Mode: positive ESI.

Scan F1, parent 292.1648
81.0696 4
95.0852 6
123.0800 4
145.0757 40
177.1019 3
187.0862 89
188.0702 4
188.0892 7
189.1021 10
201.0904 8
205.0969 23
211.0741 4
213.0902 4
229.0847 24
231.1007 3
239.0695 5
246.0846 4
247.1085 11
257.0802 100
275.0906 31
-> Ion formula probably C15H22N3O3+. This scan alone may not settle the call. RT = 1.5 min

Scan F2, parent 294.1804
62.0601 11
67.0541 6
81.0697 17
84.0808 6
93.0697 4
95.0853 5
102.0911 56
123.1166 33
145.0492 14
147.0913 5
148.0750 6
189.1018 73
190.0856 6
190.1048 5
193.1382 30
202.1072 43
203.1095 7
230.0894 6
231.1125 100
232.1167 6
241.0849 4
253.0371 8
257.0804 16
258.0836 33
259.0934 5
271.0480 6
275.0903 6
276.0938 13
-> Likely formula C15H23N3O3 ([M+H]+, ion C15H24N3O3+). RT = 2.6 min.
Assigned peaks: m/z 231.1125 C13H15N2O2+ (loss of C2H9NO); m/z 190.0856 C11H12NO2+ (loss of C4H12N2O); m/z 189.1018 C11H13N2O+ (loss of C4H11NO2); m/z 148.0750 C9H10NO+ (loss of C6H14N2O2); m/z 147.0913 C9H11N2+ (loss of C6H13NO3); m/z 123.1166 C9H15+ (loss of C6H9N3O3); m/z 102.0911 C5H12NO+ (loss of C10H12N2O2); m/z 95.0853 C7H11+ (loss of C8H13N3O3); m/z 93.0697 C7H9+; m/z 84.0808 C5H10N+; m/z 81.0697 C6H9+; m/z 67.0541 C5H7+; m/z 62.0601 C2H8NO+

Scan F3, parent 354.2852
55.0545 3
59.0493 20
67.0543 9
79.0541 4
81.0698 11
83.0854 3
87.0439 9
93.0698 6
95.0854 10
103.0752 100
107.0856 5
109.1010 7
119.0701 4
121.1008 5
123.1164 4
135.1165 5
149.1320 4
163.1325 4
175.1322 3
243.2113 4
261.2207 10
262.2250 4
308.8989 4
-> Tentatively CCCCOCCOCCOCOCCOCCOCCCC (C17H36O6, [M+NH4]+). RT = 6.0 min.
Assigned peaks: m/z 135.1165 C10H15+; m/z 121.1008 C9H13+; m/z 119.0701 C5H11O3+; m/z 109.1010 C8H13+; m/z 107.0856 C8H11+; m/z 103.0752 C5H11O2+; m/z 95.0854 C7H11+; m/z 93.0698 C7H9+; m/z 87.0439 C4H7O2+; m/z 81.0698 C6H9+; m/z 67.0543 C5H7+; m/z 59.0493 C3H7O+
Ranked candidates for C17H36O6 [M+NH4]+: CCCCOCCOCCOCOCCOCCOCCCC, p=0.52; CC(C)COCCOCCOCOCCOCCOCC(C)C, p=0.06; none of these, p=0.42

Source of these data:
Sample origin: Alternaria
Acquired on: Q Exactive
Preparation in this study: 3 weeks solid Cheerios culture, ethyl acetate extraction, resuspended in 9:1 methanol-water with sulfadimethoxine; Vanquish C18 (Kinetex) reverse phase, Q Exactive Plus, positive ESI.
Extract: ethyl acetate
Method: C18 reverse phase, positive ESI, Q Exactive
Material: fungal culture extract
Time: 3 weeks
Dataset: Chemical and Genetic Fungal Diversity
Keywords: LCMS, ALTERNARIA
